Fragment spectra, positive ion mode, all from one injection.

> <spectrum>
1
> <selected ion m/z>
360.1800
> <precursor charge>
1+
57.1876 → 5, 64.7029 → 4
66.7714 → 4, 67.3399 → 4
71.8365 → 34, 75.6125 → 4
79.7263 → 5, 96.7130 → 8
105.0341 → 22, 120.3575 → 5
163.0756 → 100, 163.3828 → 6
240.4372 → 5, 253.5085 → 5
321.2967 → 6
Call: Composition C20H26NO5+; not identified further. Confidence 0.93. Observed at 517 s.

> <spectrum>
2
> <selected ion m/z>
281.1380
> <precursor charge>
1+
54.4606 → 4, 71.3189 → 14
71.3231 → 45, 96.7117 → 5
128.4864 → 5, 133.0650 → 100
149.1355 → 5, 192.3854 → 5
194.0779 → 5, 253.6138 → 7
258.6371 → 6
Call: Composition C15H21O5+; not identified further. Confidence 0.90. Observed at 515 s.

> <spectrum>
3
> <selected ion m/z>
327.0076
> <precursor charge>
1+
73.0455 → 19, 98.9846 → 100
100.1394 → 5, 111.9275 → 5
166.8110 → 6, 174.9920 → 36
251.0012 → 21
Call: Tentative composition C9H19Cl3O4P+. Confidence 0.80. Observed at 523 s.
Possible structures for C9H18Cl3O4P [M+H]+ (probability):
- 19% Tris(2-chloropropyl) phosphate, CC(Cl)COP(=O)(OCC(C)Cl)OCC(C)Cl
- 17% Tris(1-chloro-2-propyl)phosphate, CC(CCl)OP(=O)(OC(C)CCl)OC(C)CCl
- 6% bis(1-chloropropan-2-yl) 2-chloropropyl phosphate, CC(Cl)COP(=O)(OC(C)CCl)OC(C)CCl
- 4% 1-chloropropan-2-yl bis(2-chloropropyl) phosphate, CC(Cl)COP(=O)(OCC(C)Cl)OC(C)CCl
- 4% Tris(3-chloropropyl) phosphate, O=P(OCCCCl)(OCCCCl)OCCCCl
- 50% not listed

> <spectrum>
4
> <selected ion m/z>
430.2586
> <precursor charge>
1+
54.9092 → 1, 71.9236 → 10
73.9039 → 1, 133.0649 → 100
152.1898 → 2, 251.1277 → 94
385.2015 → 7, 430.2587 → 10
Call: Ranked ion formulas (unconfirmed): C25H36NO5+ (score 0.82, explains 77%). Top candidate: [M+H]+ of C25H35NO5. Observed at 531 s.

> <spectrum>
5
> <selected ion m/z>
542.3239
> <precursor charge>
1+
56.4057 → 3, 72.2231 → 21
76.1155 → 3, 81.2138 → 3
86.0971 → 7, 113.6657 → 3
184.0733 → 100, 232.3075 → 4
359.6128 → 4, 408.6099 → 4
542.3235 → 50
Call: Likely the lipid LPC 20:5 (C28H48NO7P, [M+H]+). Confidence 0.76. Observed at 529 s.

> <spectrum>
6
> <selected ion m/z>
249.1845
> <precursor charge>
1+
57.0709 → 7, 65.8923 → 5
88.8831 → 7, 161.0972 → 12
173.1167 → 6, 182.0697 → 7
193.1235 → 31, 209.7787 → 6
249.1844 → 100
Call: Tentatively 3',5'-Bis(tert-butyl)-4'-hydroxyacetophenone, CC(=O)c1cc(C(C)(C)C)c(O)c(C(C)(C)C)c1 (C16H24O2, [M+H]+). Confidence 0.57. Observed at 511 s.
Possible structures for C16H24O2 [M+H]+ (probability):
- 57% 3',5'-Bis(tert-butyl)-4'-hydroxyacetophenone, CC(=O)c1cc(C(C)(C)C)c(O)c(C(C)(C)C)c1
- 4% CCC(C)(C)C1=CC(=O)C=C(CC(C)(C)C)C1=O
- 4% COC=C1C=CC(=O)C(C(C)(C)C)=C1C(C)(C)C
- 35% not listed

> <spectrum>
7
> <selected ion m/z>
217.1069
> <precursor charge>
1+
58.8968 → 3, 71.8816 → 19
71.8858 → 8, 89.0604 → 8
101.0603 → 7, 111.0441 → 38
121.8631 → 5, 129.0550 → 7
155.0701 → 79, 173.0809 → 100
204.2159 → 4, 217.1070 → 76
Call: Tentatively Lactone G (AA-DEG), O=C1CCCCC(=O)OCCOCCO1 (C10H16O5, [M+H]+). A better scan would help confirm this. Confidence 0.63. Observed at 510 s.
Possible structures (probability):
- 63% Lactone G (AA-DEG), O=C1CCCCC(=O)OCCOCCO1 as [M+H]+
- 6% bis(2-hydroxyethyl) hexanedioate, O=C(CCCCC(=O)OCCO)OCCO as [M+H-H2O]+
- 5% 6-[2-(2-hydroxyethoxy)ethoxy]-6-oxohexanoic acid, O=C(O)CCCCC(=O)OCCOCCO as [M+H-H2O]+
- 26% not listed

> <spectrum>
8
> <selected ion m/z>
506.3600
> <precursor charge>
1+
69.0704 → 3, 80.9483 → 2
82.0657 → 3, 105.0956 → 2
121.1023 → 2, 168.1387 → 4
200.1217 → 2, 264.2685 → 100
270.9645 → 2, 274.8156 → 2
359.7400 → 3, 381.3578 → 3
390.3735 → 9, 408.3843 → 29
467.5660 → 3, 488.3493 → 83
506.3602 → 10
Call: Likely the lipid CerP 26:1;O2 (C26H52NO6P, [M+H]+). A better scan would help confirm this. Confidence 0.75. Observed at 512 s.

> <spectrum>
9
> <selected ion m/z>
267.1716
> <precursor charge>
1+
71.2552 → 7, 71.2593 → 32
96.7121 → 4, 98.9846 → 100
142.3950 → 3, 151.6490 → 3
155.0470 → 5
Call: Composition C12H28O4P+; not identified further. Confidence 1.00. Observed at 524 s.
Possible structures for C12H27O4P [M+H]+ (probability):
- 22% Tributyl phosphate, CCCCOP(=O)(OCCCC)OCCCC
- 5% Triisobutyl phosphate, CC(C)COP(=O)(OCC(C)C)OCC(C)C
- 73% not listed

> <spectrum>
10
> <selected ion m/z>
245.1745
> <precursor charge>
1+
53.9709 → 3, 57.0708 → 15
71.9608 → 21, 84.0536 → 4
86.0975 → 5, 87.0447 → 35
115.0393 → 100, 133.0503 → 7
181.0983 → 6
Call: Ion C13H25O4+, likely [M+H]+ of C13H24O4; structure open. Class: Fatty Acyls. Confidence 0.80. Observed at 515 s.

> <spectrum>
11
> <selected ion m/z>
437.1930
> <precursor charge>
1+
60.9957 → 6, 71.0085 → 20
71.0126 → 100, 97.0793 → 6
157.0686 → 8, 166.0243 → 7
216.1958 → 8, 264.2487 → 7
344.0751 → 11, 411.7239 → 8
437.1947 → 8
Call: Tentative composition C24H30NaO6+. Confidence 0.66. Observed at 505 s.
Possible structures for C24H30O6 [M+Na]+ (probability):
- 30% Eplerenone, COC(=O)C1CC2=CC(=O)CCC2(C)C23OC2CC2(C)C(CCC24CCC(=O)O4)C13
- 70% not listed

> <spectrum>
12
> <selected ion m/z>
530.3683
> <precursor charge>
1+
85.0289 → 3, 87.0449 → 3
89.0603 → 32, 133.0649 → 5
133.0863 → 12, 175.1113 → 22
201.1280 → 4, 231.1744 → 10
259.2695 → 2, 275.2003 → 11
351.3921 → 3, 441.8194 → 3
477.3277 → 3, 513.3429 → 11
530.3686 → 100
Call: Mass differences fit NH3 to 513.3429. Small ions: 133.0863 C6H13O3+, 89.0603 C4H9O2+, 87.0449 C4H7O2+. Observed at 532 s.

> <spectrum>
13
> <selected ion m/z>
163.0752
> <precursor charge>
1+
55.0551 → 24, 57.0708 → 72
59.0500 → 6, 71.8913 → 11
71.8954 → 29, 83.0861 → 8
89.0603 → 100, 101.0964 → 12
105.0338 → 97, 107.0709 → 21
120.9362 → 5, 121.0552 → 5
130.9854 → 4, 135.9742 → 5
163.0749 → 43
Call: Tentative composition C10H11O2+. This spectrum alone may not be enough to confirm it. Observed at 531 s.

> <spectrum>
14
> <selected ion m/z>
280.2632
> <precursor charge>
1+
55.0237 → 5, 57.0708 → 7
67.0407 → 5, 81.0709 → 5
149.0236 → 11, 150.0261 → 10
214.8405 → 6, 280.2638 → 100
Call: Tentative composition C18H34NO+. This spectrum alone may not be enough to confirm it. Observed at 518 s.

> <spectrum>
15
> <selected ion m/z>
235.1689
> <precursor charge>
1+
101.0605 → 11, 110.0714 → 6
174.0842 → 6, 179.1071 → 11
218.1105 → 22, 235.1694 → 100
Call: Ion C15H23O2+, likely [M+H]+ of C15H22O2; structure open. Observed at 512 s.

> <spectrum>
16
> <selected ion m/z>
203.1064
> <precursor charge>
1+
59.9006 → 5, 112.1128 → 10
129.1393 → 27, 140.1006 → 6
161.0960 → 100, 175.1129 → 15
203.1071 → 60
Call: Ion C13H15O2+, likely [M+H]+ of C13H14O2; structure open. Confidence 0.76. Observed at 508 s.
Possible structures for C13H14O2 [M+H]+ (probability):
- 16% octadecanoyl-[ACP], C=C(C)C1Cc2cc(C(C)=O)ccc2O1
- 9% CC(=O)c1ccc2c(c1)C=CC(C)(C)O2
- 75% not listed

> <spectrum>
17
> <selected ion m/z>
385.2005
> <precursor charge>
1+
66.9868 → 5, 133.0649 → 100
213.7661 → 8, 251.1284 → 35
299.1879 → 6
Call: Tentative composition C23H29O5+. Confidence 0.62. Observed at 526 s.

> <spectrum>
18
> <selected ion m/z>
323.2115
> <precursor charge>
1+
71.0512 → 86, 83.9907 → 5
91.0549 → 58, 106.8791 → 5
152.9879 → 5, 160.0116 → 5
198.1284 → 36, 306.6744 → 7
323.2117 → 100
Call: Ion C21H27N2O+, likely [M+H]+ of C21H26N2O; structure open. Confidence 0.88. Observed at 533 s.
Possible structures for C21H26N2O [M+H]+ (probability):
- 44% CCC(=O)N(c1ccccc1)C1CCN(Cc2ccccc2)CC1
- 9% 3-Cyclohexyl-1,1-dibenzylurea, O=C(NC1CCCCC1)N(Cc1ccccc1)Cc1ccccc1
- 47% not listed

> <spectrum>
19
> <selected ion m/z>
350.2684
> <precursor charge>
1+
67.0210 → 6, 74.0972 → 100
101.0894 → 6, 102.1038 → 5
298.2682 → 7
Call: Tentative composition C21H36NO3+. Confidence 0.89. Observed at 504 s.

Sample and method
Organism or sample type: Mus musculus
MS platform: Q Exactive
Genotype: wild type
Material: whole brain
Method: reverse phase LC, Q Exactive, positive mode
Extract: chloroform lipid extract, 3x diluted
Dataset: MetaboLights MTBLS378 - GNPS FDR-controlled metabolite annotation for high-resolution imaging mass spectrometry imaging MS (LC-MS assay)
Keywords: GNPS Metabolomics MetaboLights
